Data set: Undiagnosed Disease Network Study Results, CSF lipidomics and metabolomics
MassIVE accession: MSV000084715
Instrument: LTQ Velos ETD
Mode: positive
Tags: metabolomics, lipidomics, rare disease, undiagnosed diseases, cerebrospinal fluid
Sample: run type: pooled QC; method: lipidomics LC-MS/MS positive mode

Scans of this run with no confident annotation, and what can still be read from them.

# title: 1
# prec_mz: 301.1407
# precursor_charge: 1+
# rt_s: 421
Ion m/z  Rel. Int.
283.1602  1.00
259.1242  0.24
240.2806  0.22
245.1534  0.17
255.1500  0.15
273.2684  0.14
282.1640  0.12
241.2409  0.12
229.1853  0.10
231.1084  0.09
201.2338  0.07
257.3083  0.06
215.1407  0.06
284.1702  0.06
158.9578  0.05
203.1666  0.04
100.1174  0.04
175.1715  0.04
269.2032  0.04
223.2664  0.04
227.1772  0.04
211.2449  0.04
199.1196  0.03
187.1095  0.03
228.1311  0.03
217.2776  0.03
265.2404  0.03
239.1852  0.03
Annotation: Composition C16H22NaO4+; not identified further. Another ion of the same compound would help confirm this.

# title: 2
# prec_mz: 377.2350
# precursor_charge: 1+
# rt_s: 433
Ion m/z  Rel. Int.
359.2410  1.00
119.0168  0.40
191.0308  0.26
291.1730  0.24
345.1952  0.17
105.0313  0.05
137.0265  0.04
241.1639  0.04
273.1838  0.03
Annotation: Composition C19H37O5S+; not identified further. This scan alone may not settle the call. Much of the strong signal is not assigned to this ion.

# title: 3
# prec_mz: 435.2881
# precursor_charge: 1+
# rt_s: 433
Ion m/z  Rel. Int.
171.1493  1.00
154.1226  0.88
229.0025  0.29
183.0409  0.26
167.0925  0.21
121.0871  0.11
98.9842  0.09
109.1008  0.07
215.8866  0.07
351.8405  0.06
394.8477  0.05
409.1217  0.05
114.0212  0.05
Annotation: Small ions: 171.1493 C9H19N2O+, 167.0925 C7H11N4O+, 154.1226 C9H16NO+, 109.1008 C8H13+.
